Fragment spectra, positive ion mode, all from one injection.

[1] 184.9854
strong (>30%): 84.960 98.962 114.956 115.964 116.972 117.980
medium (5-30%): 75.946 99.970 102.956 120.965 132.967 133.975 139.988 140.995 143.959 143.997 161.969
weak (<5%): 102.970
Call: Reads as inorganic or metal-containing ion. Confidence 0.80. tR 8.1 min.

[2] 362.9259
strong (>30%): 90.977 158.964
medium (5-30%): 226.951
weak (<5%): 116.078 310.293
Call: Reads as salt cluster ion (C5H5O10Na6+). Confidence 0.94. tR 8.2 min.

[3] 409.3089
strong (>30%): 295.205 [C21H27O+ loss of C7H14O] 409.309 [C28H41O2+ (precursor)]
medium (5-30%): 81.070 [C6H9+] 95.086 [C7H11+] 97.065 [C6H9O+] 107.086 [C8H11+] 121.101 [C9H13+] 155.086 [C12H11+] 173.096 [C12H13O+] 185.133 [C14H17+] 195.117 [C15H15+] 197.133 [C15H17+] 215.143 [C15H19O+ loss of C13H22O] 227.143 [C16H19O+ loss of C12H22O] 251.179 [C19H23+ loss of C9H18O2] 267.175 [C19H23O+ loss of C9H18O] 280.182 [C20H24O+•] 391.298
Call: Ion formula probably C28H41O2+. A better scan would help confirm this. Confidence 0.56. tR 8.3 min.

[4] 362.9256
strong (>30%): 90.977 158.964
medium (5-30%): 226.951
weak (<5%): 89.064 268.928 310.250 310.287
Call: Reads as salt cluster ion (C5H5O10Na6+). Confidence 0.94. tR 8.3 min.

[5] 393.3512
strong (>30%): 81.070 [C6H9+] 95.086 [C7H11+] 107.086 [C8H11+] 109.101 [C8H13+] 121.101 [C9H13+] 149.132 [C11H17+] 163.148 [C12H19+] 175.148 [C13H19+] 177.163 [C13H21+] 187.148 [C14H19+] 213.164 [C16H21+ loss of C13H24] 215.179 [C16H23+ loss of C13H22] 255.210 [C19H27+ loss of C10H18] 393.351 [C29H45+ (precursor)]
medium (5-30%): 119.086 [C9H11+] 137.132 [C10H17+] 189.163 [C14H21+] 241.194
Call: Ion formula probably C29H45+. Confidence 0.86. tR 8.4 min.

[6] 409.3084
strong (>30%): 267.174 [C19H23O+ loss of C9H18O] 268.181 409.309 [C28H41O2+ (precursor)]
medium (5-30%): 97.102 [C7H13+] 109.102 [C8H13+] 211.148 [C16H19+ loss of C12H22O2] 213.127 [C15H17O+ loss of C13H24O] 253.160 310.295
weak (<5%): 121.102 [C9H13+] 125.165
Call: Ion formula probably C28H41O2+. A better scan would help confirm this. Confidence 0.83. tR 8.4 min.
Candidates for C28H40O2 [M+H]+, with the chance of each: CC1CC(=O)CC2(C)C1CCC1(C)C2CC=C2C3=C(CCC(C)(C)C3=O)CCC21C 0.26; CC1(C)CC(=O)C2=C(C1)C1=CCC3C(C)(CCC4C(C)(C)C(=O)CCC43C)C1CC2 0.15; O=C1C2CCCCC2C(=C2C3CCCCC3C(=O)C3CCCCC23)C2CCCCC12 0.07; something else 0.52

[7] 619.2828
strong (>30%): 283.018 [C6H13NaO9P+]
medium (5-30%): 81.070 [C6H9+] 95.086 [C7H11+] 203.053 [C6H12NaO6+] 290.888 337.272 [C19H38NaO3+]
weak (<5%): 77.017 79.054 93.071 [C7H9+] 107.908 121.102 [C9H13+] 450.130
Call: Likely the lipid LPI 18:2 (C27H49O12P, [M+Na]+). Confidence 0.90. tR 8.4 min.

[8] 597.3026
strong (>30%): 337.273 [C21H37O3+]
medium (5-30%): 81.070 [C6H9+] 83.086 [C6H11+] 93.070 [C7H9+] 95.086 [C7H11+] 107.086 [C8H11+] 109.102 [C8H13+] 147.117 [C11H15+]
weak (<5%): 79.055 [C6H7+] 91.054 97.102 [C7H13+] 105.070 119.086 121.101 [C9H13+] 123.117 [C9H15+] 133.101 135.117 [C10H15+] 155.011
Call: Tentatively the lipid LPI 18:2 (C27H49O12P, [M+H]+). Confidence 0.66. tR 8.4 min.

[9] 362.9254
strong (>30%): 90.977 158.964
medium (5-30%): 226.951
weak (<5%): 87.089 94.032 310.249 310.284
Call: Reads as salt cluster ion (C5H5O10Na6+). Confidence 0.94. tR 8.5 min.

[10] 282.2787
strong (>30%): 81.070 [C6H9+] 83.086 [C6H11+ loss of C12H25NO] 95.086 [C7H11+ loss of C11H25NO] 97.102 [C7H13+ loss of C11H23NO] 135.117 [C10H15+ loss of C8H21NO] 247.242 [C18H31+ loss of H2O + NH3] 265.252 282.279 [C18H36NO+ (precursor)]
medium (5-30%): 93.070 [C7H9+ loss of C11H27NO] 97.065 [C6H9O+ loss of C12H27N] 100.076 [C5H10NO+ loss of C13H26] 107.086 [C8H11+ loss of C10H25NO] 109.101 [C8H13+ loss of C10H23NO] 111.081 [C7H11O+ loss of C11H25N] 111.117 [C8H15+ loss of C10H21NO] 114.091 [C6H12NO+ loss of C12H24] 121.101 [C9H13+ loss of C9H23NO] 149.132 [C11H17+ loss of C7H19NO]
Call: Tentatively the lipid FA 18:1 amide (C18H35NO, [M+H]+). Confidence 0.52. tR 8.5 min.

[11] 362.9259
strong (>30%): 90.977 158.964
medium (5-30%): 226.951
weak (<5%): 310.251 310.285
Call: Reads as salt cluster ion (C5H5O10Na6+). Confidence 0.94. tR 8.7 min.

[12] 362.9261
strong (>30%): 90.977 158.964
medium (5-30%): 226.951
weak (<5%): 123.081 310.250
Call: Reads as salt cluster ion (C5H5O10Na6+). Confidence 0.94. tR 8.8 min.

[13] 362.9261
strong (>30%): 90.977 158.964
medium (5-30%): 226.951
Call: Reads as salt cluster ion (C5H5O10Na6+). Confidence 0.94. tR 8.9 min.

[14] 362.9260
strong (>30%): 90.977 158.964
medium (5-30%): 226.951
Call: Reads as salt cluster ion (C5H5O10Na6+). Confidence 0.94. tR 9.0 min.

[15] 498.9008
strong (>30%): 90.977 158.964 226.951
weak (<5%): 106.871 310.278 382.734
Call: Reads as salt cluster ion (C7H3O10F6Na6+). Confidence 0.96. tR 9.1 min.

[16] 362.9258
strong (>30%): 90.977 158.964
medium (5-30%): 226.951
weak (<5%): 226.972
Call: Reads as salt cluster ion (C5H5O10Na6+). Confidence 0.94. tR 9.1 min.

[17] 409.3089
strong (>30%): 409.309 [C28H41O2+ (precursor)]
medium (5-30%): 81.019 81.070 [C6H9+] 83.086 [C6H11+] 95.086 [C7H11+] 109.101 [C8H13+] 119.086 [C9H11+] 123.081 [C8H11O+] 159.117 [C12H15+] 161.133 [C12H17+] 201.127 211.149 [C16H19+ loss of C12H22O2] 229.159 [C16H21O+ loss of C12H20O] 250.178 251.180 [C19H23+ loss of C9H18O2] 266.166 [C19H22O+•] 267.174 [C19H23O+ loss of C9H18O] 321.221 [C23H29O+ loss of C5H12O]
Call: Ion formula probably C28H41O2+. A better scan would help confirm this. Confidence 0.76. tR 9.1 min.

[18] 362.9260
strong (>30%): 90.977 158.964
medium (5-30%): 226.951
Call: Reads as salt cluster ion (C5H5O10Na6+). Confidence 0.94. tR 9.2 min.

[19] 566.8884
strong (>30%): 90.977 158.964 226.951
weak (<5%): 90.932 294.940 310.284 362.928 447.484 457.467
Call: Reads as inorganic or metal-containing ion. Confidence 0.80. tR 9.2 min.

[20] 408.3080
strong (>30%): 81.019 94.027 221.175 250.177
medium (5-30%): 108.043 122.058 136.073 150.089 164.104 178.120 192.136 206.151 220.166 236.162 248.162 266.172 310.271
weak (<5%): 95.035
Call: Ranked ion formulas (unconfirmed): C22H43NNaO4+ (88% of fragment height). tR 9.2 min.

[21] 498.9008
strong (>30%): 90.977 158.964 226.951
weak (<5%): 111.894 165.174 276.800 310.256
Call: Reads as salt cluster ion (C7H3O10F6Na6+). Confidence 0.96. tR 9.3 min.

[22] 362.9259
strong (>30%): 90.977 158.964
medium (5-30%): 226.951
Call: Reads as salt cluster ion (C5H5O10Na6+). Confidence 0.94. tR 9.3 min.

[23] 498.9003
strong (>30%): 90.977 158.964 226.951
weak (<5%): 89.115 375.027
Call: Reads as salt cluster ion (C7H3O10F6Na6+). Confidence 0.96. tR 9.4 min.

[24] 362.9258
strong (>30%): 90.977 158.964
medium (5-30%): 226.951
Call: Reads as salt cluster ion (C5H5O10Na6+). Confidence 0.94. tR 9.4 min.

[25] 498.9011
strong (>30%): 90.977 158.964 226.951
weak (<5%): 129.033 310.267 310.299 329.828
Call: Reads as salt cluster ion (C7H3O10F6Na6+). Confidence 0.96. tR 9.5 min.

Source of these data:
Organism: Stachytarpheta cayennensis
Acquired on: Q Exactive
Preparation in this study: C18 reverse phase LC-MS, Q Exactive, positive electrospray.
This injection: extract: methanol-water (4:1); latitude and longitude as deposited: 21.62 N, 158.02 W; material: plant; method: C18 reverse phase, positive mode, Q Exactive
Project: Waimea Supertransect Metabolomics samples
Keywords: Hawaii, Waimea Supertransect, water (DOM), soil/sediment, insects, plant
